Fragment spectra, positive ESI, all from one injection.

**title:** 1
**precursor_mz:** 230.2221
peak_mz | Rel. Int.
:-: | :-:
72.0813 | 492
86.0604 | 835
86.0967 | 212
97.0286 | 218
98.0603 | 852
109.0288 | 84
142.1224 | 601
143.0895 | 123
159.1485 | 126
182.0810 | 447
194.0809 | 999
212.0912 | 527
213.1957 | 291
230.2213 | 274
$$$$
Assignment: Ion formula probably C12H28N3O+. This spectrum alone may not be enough to confirm it. Eluted at 252 s.
Structure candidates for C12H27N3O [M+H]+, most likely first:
  8% CCCCC(=O)NCCCNCCCCN (in silico)
  4% CC(C)CC(=O)NCCCNCCCCN (in silico)
  88% other
Peaks:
  72.0813: C4H10N+
  86.0604: C4H8NO+
  86.0967: C5H12N+
  98.0603: C5H8NO+
  142.1224: C8H16NO+ (C4H12N2 lost)
  159.1485: C8H19N2O+ (C4H9N lost)
  213.1957: C12H25N2O+ (NH3 lost)
  230.2213: C12H28N3O+ (precursor)

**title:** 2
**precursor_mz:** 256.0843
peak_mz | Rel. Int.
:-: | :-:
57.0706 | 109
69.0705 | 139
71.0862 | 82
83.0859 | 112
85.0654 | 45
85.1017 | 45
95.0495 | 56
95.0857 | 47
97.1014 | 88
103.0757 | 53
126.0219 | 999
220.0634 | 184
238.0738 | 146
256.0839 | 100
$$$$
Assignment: [M+H]+ of C8H17NO6S; best candidate, uncertain: CC(C)(CO)C(O)C(=O)NCCS(=O)(=O)O. Eluted at 253 s.
Structure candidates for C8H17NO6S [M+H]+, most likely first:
  61% CC(C)(CO)C(O)C(=O)NCCS(=O)(=O)O
  39% other
Peaks:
  57.0706: C4H9+
  69.0705: C5H9+
  71.0862: C5H11+
  83.0859: C6H11+
  85.0654: C5H9O+
  85.1017: C6H13+
  95.0495: C6H7O+
  95.0857: C7H11+
  97.1014: C7H13+
  103.0757: C5H11O2+
  126.0219: C2H8NO3S+
  220.0634: C8H14NO4S+ (2 H2O lost)
  238.0738: C8H16NO5S+ (H2O lost)
  256.0839: C8H18NO6S+ (precursor)

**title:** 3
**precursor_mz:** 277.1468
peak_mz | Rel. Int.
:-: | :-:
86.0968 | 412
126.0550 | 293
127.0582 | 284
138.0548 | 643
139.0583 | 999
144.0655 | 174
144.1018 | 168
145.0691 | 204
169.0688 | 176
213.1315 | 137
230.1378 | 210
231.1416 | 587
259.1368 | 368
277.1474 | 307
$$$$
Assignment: Neutral losses: H2O to 259.1368, CH2O2 to 231.1416, CH2O2 + H2O to 213.1315. Small ions: 86.0968 C5H12N+. Possible markers: 86.0968 (leucine or isoleucine immonium). No confident formula. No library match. Eluted at 255 s.

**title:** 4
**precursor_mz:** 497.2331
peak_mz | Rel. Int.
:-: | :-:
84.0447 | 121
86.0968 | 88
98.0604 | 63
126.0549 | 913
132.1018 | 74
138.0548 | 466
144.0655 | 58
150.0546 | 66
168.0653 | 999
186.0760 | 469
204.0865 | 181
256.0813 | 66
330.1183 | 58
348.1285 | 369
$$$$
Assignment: Small ions: 168.0653 C8H10NO3+, 150.0546 C8H8NO2+, 144.0655 C6H10NO3+, 138.0548 C7H8NO2+, 132.1018 C6H14NO2+, 126.0549 C6H8NO2+, 98.0604 C5H8NO+, 86.0968 C5H12N+, 84.0447 C4H6NO+. No confident formula. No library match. Eluted at 256 s.

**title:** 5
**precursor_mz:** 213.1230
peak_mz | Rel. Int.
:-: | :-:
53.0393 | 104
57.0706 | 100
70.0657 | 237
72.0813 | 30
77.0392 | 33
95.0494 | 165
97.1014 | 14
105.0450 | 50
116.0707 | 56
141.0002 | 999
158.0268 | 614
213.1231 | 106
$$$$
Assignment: Ion formula probably C10H17N2O3+. This spectrum alone may not be enough to confirm it. Much of the strong signal is not assigned to this ion. Eluted at 256 s.

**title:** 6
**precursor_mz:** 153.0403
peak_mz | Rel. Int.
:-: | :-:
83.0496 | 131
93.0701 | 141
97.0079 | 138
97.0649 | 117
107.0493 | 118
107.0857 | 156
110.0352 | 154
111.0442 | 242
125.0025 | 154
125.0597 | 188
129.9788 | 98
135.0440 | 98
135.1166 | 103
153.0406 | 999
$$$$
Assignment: Ion C5H5N4O2+, likely [M+H]+ of C5H4N4O2; structure open. Eluted at 256 s.

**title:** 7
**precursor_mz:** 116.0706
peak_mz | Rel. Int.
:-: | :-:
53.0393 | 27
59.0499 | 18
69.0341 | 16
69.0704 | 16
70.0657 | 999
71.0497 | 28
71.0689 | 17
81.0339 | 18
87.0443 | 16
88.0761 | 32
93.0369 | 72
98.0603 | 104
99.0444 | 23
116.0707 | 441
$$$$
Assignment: [M+H]+ of C5H9NO2; a weak lead is Proline, O=C(O)C1CCCN1 or something close to it. Eluted at 257 s.
Structure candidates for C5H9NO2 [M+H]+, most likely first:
  44% Proline, O=C(O)C1CCCN1
  56% other
Peaks:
  70.0657: C4H8N+ (CH2O2 lost)
  98.0603: C5H8NO+ (H2O lost)
  116.0707: C5H10NO2+ (precursor)

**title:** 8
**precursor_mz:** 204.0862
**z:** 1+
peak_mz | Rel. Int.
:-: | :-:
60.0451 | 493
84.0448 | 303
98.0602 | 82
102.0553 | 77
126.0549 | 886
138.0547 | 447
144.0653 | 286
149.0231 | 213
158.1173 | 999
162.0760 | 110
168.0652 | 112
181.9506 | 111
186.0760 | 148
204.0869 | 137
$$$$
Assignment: Ion formula C8H14NO5+; adduct and structure open. Likely class: Organooxygen compounds. Eluted at 258 s.
Peaks:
  60.0451: C2H6NO+
  84.0448: C4H6NO+
  98.0602: C5H8NO+
  102.0553: C4H8NO2+
  126.0549: C6H8NO2+ (C2H6O3 lost)
  138.0547: C7H8NO2+ (CH6O3 lost)
  144.0653: C6H10NO3+ (C2H4O2 lost)
  162.0760: C6H12NO4+ (C2H2O lost)
  168.0652: C8H10NO3+ (2 H2O lost)
  186.0760: C8H12NO4+ (H2O lost)
  204.0869: C8H14NO5+ (precursor)

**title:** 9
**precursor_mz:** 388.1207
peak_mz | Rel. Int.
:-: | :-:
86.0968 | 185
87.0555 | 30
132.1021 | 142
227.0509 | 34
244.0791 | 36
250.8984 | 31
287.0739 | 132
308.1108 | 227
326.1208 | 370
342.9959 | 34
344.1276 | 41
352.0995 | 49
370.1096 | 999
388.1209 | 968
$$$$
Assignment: Ion formula probably C14H23NNaO10+. Eluted at 259 s.
Peaks:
  86.0968: C5H12N+
  132.1021: C6H14NO2+
  287.0739: C10H16NaO8+
  308.1108: C13H19NNaO6+ (CH4O4 lost)
  326.1208: C13H21NNaO7+ (CH2O3 lost)
  370.1096: C14H21NNaO9+ (H2O lost)
  388.1209: C14H23NNaO10+ (precursor)

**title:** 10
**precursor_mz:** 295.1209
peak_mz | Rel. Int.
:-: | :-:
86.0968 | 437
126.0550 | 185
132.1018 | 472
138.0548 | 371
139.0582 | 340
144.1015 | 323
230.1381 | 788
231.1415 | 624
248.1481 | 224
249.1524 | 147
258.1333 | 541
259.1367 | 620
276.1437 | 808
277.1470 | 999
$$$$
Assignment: Small ions: 138.0548 C7H8NO2+, 126.0550 C6H8NO2+, 86.0968 C5H12N+. Possible markers: 86.0968 (leucine or isoleucine immonium). No confident formula. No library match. Eluted at 260 s.

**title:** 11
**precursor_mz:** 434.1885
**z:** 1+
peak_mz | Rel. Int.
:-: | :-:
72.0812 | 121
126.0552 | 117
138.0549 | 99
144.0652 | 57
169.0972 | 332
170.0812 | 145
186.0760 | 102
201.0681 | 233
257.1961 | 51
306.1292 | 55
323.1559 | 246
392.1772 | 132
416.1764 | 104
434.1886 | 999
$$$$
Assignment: Small ions: 170.0812 C8H12NO3+, 169.0972 C8H13N2O2+, 144.0652 C6H10NO3+, 138.0549 C7H8NO2+, 126.0552 C6H8NO2+, 72.0812 C4H10N+. No confident formula. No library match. Eluted at 266 s.

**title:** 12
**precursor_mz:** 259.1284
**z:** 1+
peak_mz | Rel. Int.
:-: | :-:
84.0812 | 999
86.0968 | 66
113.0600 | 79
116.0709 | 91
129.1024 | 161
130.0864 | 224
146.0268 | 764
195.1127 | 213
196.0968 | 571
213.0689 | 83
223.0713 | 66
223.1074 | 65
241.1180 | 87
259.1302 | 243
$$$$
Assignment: Ion C11H19N2O5+, likely [M+H]+ of C11H18N2O5; structure open. Likely class: Carboxylic acids and derivatives. Eluted at 266 s.
Peaks:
  84.0812: C5H10N+
  86.0968: C5H12N+
  113.0600: C6H9O2+
  116.0709: C5H10NO2+
  129.1024: C6H13N2O+
  130.0864: C6H12NO2+
  195.1127: C10H15N2O2+ (CH2O2 + H2O lost)
  196.0968: C10H14NO3+ (CH5NO2 lost)
  223.1074: C11H15N2O3+ (2 H2O lost)
  241.1180: C11H17N2O4+ (H2O lost)
  259.1302: C11H19N2O5+ (precursor)

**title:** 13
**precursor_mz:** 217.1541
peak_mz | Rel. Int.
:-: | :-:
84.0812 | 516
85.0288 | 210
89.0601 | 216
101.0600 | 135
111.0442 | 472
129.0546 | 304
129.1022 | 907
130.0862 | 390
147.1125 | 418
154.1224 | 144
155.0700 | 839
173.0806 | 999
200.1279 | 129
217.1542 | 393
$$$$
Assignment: Ion C10H21N2O3+, likely [M+H]+ of C10H20N2O3; structure open. Eluted at 267 s.
Peaks:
  84.0812: C5H10N+
  85.0288: C4H5O2+
  89.0601: C4H9O2+
  101.0600: C5H9O2+
  111.0442: C6H7O2+
  129.0546: C6H9O3+ (C4H12N2 lost)
  129.1022: C6H13N2O+ (C4H8O2 lost)
  130.0862: C6H12NO2+ (C4H9NO lost)
  147.1125: C6H15N2O2+ (C4H6O lost)
  154.1224: C9H16NO+ (CH5NO2 lost)
  200.1279: C10H18NO3+ (NH3 lost)
  217.1542: C10H21N2O3+ (precursor)

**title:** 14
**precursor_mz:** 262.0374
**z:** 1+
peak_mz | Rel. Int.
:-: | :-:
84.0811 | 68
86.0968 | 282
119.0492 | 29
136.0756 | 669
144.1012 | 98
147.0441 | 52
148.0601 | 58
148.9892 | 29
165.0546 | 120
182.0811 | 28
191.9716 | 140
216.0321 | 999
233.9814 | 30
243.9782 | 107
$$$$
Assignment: [M+H]+ of C9H11NO6S, probably tyrosine O-sulfate, NC(Cc1ccc(OS(=O)(=O)O)cc1)C(=O)O. Likely class: Carboxylic acids and derivatives. Eluted at 267 s.
Structure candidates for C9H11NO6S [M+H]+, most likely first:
  70% tyrosine O-sulfate, NC(Cc1ccc(OS(=O)(=O)O)cc1)C(=O)O
  5% N-sulfotyrosine, O=C(O)C(Cc1ccc(O)cc1)NS(=O)(=O)O
  25% other
Peaks:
  84.0811: C5H10N+
  136.0756: C8H10NO+ tyrosine immonium
  148.0601: C5H10NO4+
  165.0546: C9H9O3+ (H3NO3S lost)
  191.9716: C5H4O6S+•
  216.0321: C8H10NO4S+ (CH2O2 lost)

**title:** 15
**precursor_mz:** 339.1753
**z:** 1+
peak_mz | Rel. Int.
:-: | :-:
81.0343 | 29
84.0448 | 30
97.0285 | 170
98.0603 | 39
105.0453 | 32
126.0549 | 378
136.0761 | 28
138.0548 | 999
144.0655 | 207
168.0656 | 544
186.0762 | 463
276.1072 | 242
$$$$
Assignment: Ion C13H27N2O8+, likely [M+NH4]+ of C13H23NO8; structure open. Eluted at 268 s.
Peaks:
  97.0285: C5H5O2+
  126.0549: C6H8NO2+
  138.0548: C7H8NO2+
  144.0655: C6H10NO3+
  168.0656: C8H10NO3+
  186.0762: C8H12NO4+
  276.1072: C11H18NO7+ (C2H9NO lost)

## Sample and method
Organism or sample type: Mus musculus
Run details: treatment: high-fat diet
Data set: The effect of Hyperoside in High-fat Fed mus on Metabolism
Tags: hyperin, intestinal flora, transcriptomics, metabolomics
